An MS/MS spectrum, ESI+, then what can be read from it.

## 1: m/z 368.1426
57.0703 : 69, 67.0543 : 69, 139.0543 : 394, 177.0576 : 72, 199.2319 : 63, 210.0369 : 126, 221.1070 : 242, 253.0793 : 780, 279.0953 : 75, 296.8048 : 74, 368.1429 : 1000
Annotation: [M+H]+ of C20H21N3O2S; a weak lead is O=C(O)CCN1CCN(C2=Nc3ccccc3Sc3ccccc32)CC1 or something close to it. Class: Benzothiazepines. Confidence 0.52. Retention 8.2 min.
Fragment ions: m/z 368.1429 precursor | m/z 279.0953 C17H15N2S+ | m/z 253.0793 C15H13N2S+ | m/z 221.1070 C15H13N2+ | m/z 210.0369 C13H8NS+ | m/z 67.0543 C5H7+ | m/z 57.0703 C4H9+
Chance of each structure for C20H21N3O2S [M+H]+: O=C(O)CCN1CCN(C2=Nc3ccccc3Sc3ccccc32)CC1 0.29 | COC(=O)CN1CCN(C2=Nc3ccccc3Sc3ccccc32)CC1 (in silico) 0.08 | something else 0.63

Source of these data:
Organism: Homo sapiens
Mass spectrometer: Q Exactive
Material: plasma
Clinical group: first episode psychosis
Project: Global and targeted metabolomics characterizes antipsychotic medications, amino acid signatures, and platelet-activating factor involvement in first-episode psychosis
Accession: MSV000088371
